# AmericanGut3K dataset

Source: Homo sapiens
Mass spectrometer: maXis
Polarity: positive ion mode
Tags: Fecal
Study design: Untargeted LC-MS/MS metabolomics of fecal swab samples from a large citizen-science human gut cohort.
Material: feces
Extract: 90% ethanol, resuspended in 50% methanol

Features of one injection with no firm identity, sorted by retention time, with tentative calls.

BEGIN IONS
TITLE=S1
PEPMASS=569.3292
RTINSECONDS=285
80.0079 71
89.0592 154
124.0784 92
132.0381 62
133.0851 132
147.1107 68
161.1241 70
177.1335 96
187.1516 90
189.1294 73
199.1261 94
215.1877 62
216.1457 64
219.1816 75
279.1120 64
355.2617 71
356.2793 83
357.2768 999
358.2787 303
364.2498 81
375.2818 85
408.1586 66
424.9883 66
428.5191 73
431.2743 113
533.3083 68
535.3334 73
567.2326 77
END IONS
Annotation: Tentatively deoxycholic acid 3-glucuronide, CC(CCC(=O)O)C1CCC2C3CCC4CC(OC5OC(C(=O)O)C(O)C(O)C5O)CCC4(C)C3CC(O)C12C or a related isomer (C30H48O10, [M+H]+). Confidence 0.58.
Peak assignments: m/z 533.3083 C30H45O8+ (loss of 2 H2O); m/z 357.2768 C24H37O2+; m/z 355.2617 C24H35O2+; m/z 133.0851 C6H13O3+; m/z 89.0592 C4H9O2+

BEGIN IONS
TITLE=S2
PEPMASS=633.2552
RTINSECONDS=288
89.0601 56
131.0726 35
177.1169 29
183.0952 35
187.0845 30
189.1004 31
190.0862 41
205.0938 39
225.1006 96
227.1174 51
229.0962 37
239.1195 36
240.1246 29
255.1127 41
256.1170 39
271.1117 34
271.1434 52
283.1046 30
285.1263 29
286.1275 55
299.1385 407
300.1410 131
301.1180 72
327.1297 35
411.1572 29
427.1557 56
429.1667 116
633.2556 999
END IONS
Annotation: Best ion formula, uncertain: C33H37N4O9+. Confidence 0.66.
Peak assignments: m/z 633.2556 C33H37N4O9+ precursor; m/z 411.1572 C27H23O4+; m/z 327.1297 C13H19N4O6+; m/z 301.1180 C16H17N2O4+; m/z 299.1385 C17H19N2O3+; m/z 286.1275 C13H20NO6+; m/z 285.1263 C21H17O+; m/z 271.1434 C16H19N2O2+; m/z 256.1170 C12H18NO5+; m/z 255.1127 C15H15N2O2+; m/z 229.0962 C13H13N2O2+; m/z 227.1174 C14H15N2O+; m/z 225.1006 C14H13N2O+; m/z 190.0862 C11H12NO2+

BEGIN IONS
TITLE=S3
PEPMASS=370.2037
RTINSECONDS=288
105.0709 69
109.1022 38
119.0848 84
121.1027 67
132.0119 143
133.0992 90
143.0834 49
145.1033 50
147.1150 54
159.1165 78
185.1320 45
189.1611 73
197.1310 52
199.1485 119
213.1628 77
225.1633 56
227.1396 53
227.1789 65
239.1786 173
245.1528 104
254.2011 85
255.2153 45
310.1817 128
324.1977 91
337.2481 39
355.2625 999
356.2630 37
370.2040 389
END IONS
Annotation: Best ion formula, uncertain: C19H32NO4S+. This scan alone may not settle the call.

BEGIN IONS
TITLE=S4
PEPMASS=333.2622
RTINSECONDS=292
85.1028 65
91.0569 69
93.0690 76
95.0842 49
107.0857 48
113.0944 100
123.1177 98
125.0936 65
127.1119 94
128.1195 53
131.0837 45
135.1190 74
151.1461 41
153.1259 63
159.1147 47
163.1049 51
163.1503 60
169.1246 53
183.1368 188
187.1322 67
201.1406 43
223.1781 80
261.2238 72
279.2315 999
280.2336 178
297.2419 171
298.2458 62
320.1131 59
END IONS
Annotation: Composition C18H37O5+; not identified further. This scan alone may not settle the call. Confidence 0.94.
Peak assignments: m/z 297.2419 C18H33O3+ (loss of 2 H2O); m/z 279.2315 C18H31O2+ (loss of 3 H2O); m/z 187.1322 C10H19O3+; m/z 183.1368 C11H19O2+; m/z 127.1119 C8H15O+; m/z 107.0857 C8H11+; m/z 93.0690 C7H9+

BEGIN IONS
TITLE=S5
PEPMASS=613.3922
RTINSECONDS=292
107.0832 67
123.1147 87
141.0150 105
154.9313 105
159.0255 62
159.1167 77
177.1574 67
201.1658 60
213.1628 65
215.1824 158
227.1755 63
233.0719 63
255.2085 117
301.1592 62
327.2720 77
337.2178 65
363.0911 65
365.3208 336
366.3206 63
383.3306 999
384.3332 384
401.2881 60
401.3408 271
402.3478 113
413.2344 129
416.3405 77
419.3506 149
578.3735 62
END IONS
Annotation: Ion C33H57O10+, likely [M+H]+ of C33H56O10; structure open. Class: Steroids and steroid derivatives. Confidence 0.82.
Structure candidates for C33H56O10 [M+H]+, most likely first: 0.30 cholestane-3,7,12,25-tetrol-3-glucuronide, CC(CCCC(C)(C)O)C1CCC2C3C(O)CC4CC(OC5OC(C(=O)O)C(O)C(O)C5O)CCC4(C)C3CC(O)C12C; 0.04 CC(CO)CCCC(C)C1CCC2C3C(O)CC4CC(OC5OC(C(=O)O)C(O)C(O)C5O)CCC4(C)C3CC(O)C12C (in silico); 0.66 none of these
Peak assignments: m/z 419.3506 C27H47O3+; m/z 402.3478 C27H46O2+•; m/z 401.3408 C27H45O2+; m/z 401.2881 C22H41O6+; m/z 383.3306 C27H43O+; m/z 301.1592 C22H21O+; m/z 255.2085 C19H27+; m/z 213.1628 C16H21+; m/z 159.1167 C12H15+

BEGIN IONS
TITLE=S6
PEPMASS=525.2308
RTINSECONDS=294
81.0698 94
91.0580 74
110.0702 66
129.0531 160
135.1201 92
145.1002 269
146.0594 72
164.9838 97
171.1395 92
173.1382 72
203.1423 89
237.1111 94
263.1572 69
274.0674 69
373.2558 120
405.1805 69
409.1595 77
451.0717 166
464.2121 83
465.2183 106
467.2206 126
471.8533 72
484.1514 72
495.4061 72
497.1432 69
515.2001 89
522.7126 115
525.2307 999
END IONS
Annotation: Best ion formula, uncertain: C24H38NaO11+. This scan alone may not settle the call.

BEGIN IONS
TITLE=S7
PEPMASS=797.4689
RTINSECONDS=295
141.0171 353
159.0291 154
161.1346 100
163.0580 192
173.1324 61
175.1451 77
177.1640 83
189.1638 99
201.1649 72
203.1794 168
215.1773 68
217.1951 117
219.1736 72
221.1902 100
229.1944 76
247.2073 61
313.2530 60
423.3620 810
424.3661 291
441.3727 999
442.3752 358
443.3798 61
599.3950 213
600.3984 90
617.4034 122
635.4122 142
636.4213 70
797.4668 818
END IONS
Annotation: Tentatively Soyasaponin III, CC1(C)CC(O)C2(C)CCC3(C)C(=CCC4C5(C)CCC(OC6OC(C(=O)O)C(O)C(O)C6OC6OC(CO)C(O)C(O)C6O)C(C)(CO)C5CCC43C)C2C1 or a related isomer (C42H68O14, [M+H]+). Class: Prenol lipids. Confidence 0.66.
Structure candidates for C42H68O14 [M+H]+, most likely first: 0.66 Soyasaponin III, CC1(C)CC(O)C2(C)CCC3(C)C(=CCC4C5(C)CCC(OC6OC(C(=O)O)C(O)C(O)C6OC6OC(CO)C(O)C(O)C6O)C(C)(CO)C5CCC43C)C2C1; 0.07 CC1(C)CC2C3=CCC4C5(C)CCC(OC6OC(C(=O)O)C(O)C(O)C6OC6OC(CO)C(O)C(O)C6O)C(C)(CO)C5CCC4(C)C3(C)CCC2(C)CC1O; 0.27 none of these
Peak assignments: m/z 797.4668 C42H69O14+ precursor; m/z 635.4122 C36H59O9+; m/z 617.4034 C36H57O8+; m/z 441.3727 C30H49O2+; m/z 423.3620 C30H47O+; m/z 313.2530 C22H33O+; m/z 229.1944 C17H25+; m/z 221.1902 C15H25O+; m/z 219.1736 C15H23O+; m/z 217.1951 C16H25+; m/z 203.1794 C15H23+; m/z 189.1638 C14H21+; m/z 177.1640 C13H21+; m/z 173.1324 C13H17+; m/z 159.0291 C6H7O5+; m/z 141.0171 C6H5O4+

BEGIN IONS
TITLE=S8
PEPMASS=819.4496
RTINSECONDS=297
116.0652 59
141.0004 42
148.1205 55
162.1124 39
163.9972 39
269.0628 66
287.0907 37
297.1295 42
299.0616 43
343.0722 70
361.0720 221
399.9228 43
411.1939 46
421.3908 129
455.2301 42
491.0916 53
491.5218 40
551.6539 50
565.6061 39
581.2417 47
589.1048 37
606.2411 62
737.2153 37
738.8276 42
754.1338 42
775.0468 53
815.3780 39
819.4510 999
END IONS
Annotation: Composition C42H68NaO14+; not identified further. This scan alone may not settle the call.

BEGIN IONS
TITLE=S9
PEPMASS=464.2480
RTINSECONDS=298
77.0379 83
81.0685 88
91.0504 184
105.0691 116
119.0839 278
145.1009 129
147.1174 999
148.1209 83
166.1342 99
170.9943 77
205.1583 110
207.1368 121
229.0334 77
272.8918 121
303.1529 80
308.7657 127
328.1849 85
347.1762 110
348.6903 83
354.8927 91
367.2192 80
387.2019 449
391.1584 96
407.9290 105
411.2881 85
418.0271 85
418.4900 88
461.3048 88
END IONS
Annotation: Best ion formula, uncertain: C21H38NO10+. This scan alone may not settle the call. Confidence 0.79.
Peak assignments: m/z 391.1584 C17H27O10+ (loss of C4H11N); m/z 387.2019 C19H31O8+ (loss of C2H7NO2); m/z 229.0334 C9H9O7+; m/z 207.1368 C13H19O2+; m/z 205.1583 C14H21O+; m/z 147.1174 C11H15+; m/z 145.1009 C11H13+; m/z 105.0691 C8H9+; m/z 77.0379 C6H5+

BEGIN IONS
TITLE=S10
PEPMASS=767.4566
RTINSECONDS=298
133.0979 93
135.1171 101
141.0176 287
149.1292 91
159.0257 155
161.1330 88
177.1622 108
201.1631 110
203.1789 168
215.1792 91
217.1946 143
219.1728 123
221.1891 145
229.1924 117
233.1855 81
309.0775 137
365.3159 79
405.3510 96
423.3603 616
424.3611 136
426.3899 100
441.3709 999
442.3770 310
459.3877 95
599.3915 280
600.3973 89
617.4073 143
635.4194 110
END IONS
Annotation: Tentatively Soyasaponin IV, CC1(C)CC(O)C2(C)CCC3(C)C(=CCC4C5(C)CCC(OC6OC(C(=O)O)C(O)C(O)C6OC6OCC(O)C(O)C6O)C(C)(CO)C5CCC43C)C2C1 or a related isomer (C41H66O13, [M+H]+). Confidence 0.56.
Structure candidates for C41H66O13 [M+H]+, most likely first: 0.16 Soyasaponin IV, CC1(C)CC(O)C2(C)CCC3(C)C(=CCC4C5(C)CCC(OC6OC(C(=O)O)C(O)C(O)C6OC6OCC(O)C(O)C6O)C(C)(CO)C5CCC43C)C2C1; 0.84 none of these
Peak assignments: m/z 599.3915 C36H55O7+; m/z 441.3709 C30H49O2+; m/z 423.3603 C30H47O+; m/z 405.3510 C30H45+; m/z 221.1891 C15H25O+; m/z 219.1728 C15H23O+; m/z 217.1946 C16H25+; m/z 215.1792 C16H23+; m/z 203.1789 C15H23+; m/z 201.1631 C15H21+; m/z 161.1330 C12H17+; m/z 141.0176 C6H5O4+; m/z 135.1171 C10H15+

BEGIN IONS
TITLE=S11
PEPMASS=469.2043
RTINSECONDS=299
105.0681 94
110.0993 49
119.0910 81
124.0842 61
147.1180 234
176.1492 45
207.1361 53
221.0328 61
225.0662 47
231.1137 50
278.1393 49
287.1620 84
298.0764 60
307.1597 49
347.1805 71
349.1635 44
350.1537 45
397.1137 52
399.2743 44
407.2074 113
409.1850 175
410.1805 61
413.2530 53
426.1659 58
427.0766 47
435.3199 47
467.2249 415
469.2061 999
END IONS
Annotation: Best ion formula, uncertain: C21H34NaO10+. This scan alone may not settle the call.

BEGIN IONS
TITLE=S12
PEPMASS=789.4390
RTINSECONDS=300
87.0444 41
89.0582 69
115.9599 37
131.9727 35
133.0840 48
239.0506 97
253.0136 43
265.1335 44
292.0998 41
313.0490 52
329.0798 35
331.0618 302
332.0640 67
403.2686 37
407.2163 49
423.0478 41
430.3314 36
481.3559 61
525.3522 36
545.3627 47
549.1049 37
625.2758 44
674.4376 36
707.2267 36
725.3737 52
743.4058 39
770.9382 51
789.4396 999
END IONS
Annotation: Best ion formula, uncertain: C41H66NaO13+. Confidence 0.90.
Peak assignments: m/z 789.4396 C41H66NaO13+ precursor; m/z 545.3627 C27H54NaO9+; m/z 525.3522 C31H50NaO5+; m/z 407.2163 C24H32NaO4+; m/z 403.2686 C21H39O7+; m/z 331.0618 C11H16NaO10+; m/z 239.0506 C9H12NaO6+; m/z 87.0444 C4H7O2+

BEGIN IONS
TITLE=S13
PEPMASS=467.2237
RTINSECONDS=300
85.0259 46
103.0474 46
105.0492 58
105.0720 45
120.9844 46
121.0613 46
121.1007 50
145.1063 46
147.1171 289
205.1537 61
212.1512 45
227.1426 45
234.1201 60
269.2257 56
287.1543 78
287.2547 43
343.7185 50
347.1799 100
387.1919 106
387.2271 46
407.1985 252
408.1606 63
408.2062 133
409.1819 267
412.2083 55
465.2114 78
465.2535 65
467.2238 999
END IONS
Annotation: Best ion formula, uncertain: C22H36NaO9+. This scan alone may not settle the call.

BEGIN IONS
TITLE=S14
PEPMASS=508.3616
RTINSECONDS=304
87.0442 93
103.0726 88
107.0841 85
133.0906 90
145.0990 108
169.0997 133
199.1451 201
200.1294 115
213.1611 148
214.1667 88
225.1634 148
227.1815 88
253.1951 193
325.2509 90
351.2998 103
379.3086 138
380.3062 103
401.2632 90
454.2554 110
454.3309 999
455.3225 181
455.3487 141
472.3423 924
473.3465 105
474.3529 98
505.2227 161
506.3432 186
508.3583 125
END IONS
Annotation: Best ion formula, uncertain: C29H50NO6+. Class: Steroids and steroid derivatives. Confidence 0.83.
Structure candidates for C29H49NO6 [M+H]+, most likely first: 0.05 CCOC(=O)C(NC)C(=O)CCC(C)C1CCC2C3C(O)CC4CC(O)CCC4(C)C3CC(O)C12C; 0.05 CC(CCC(=O)C(N)(C(=O)O)C(C)C)C1CCC2C3C(O)CC4CC(O)CCC4(C)C3CC(O)C12C; 0.90 none of these
Peak assignments: m/z 508.3583 C29H50NO6+ precursor; m/z 472.3423 C29H46NO4+ (loss of 2 H2O); m/z 455.3225 C25H45NO6+•; m/z 454.3309 C29H44NO3+ (loss of 3 H2O); m/z 380.3062 C27H40O+•; m/z 379.3086 C23H41NO3+•; m/z 253.1951 C19H25+; m/z 225.1634 C17H21+; m/z 87.0442 C4H7O2+

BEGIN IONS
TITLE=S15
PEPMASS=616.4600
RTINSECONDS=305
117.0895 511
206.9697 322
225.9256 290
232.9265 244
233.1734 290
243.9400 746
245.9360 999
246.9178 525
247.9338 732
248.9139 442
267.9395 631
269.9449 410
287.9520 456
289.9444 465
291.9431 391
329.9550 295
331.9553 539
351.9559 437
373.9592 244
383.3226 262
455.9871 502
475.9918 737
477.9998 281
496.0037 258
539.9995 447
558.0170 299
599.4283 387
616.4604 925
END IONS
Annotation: Best ion formula, uncertain: C30H66NO11+. This scan alone may not settle the call. Some main peaks are unassigned, so the spectrum may be mixed.
